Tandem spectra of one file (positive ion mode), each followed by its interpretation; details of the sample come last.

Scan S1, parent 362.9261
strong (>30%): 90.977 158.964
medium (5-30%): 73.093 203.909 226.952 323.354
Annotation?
Likely inorganic or metal-containing ion. Confidence 0.80. tR 8.1 min.

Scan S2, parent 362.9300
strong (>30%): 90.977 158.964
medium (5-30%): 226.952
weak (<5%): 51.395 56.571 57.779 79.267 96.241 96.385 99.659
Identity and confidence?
Probably not a sample metabolite as such: salt cluster ion, C2H9O10SNa6+. Confidence 0.97. tR 10.3 min.

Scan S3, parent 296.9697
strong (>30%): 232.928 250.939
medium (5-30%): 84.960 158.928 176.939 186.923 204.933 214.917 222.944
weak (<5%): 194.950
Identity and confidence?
Likely inorganic or metal-containing ion. Confidence 0.80. tR 12.0 min.

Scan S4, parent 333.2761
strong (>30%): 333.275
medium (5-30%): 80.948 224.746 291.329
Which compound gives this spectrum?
The ion is C20H38NaO2+. This ion alone may not settle the call. tR 7.6 min.

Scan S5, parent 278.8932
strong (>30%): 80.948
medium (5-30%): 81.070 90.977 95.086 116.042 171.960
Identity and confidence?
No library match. Formula: undetermined. tR 5.6 min.

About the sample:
MS platform: Q Exactive
Study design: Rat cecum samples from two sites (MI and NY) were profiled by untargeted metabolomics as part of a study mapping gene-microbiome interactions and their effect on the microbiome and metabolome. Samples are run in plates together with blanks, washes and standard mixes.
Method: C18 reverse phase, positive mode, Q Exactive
Run type: blank
Data set: CMI - SEED - Cecum Metabolomics
Accession: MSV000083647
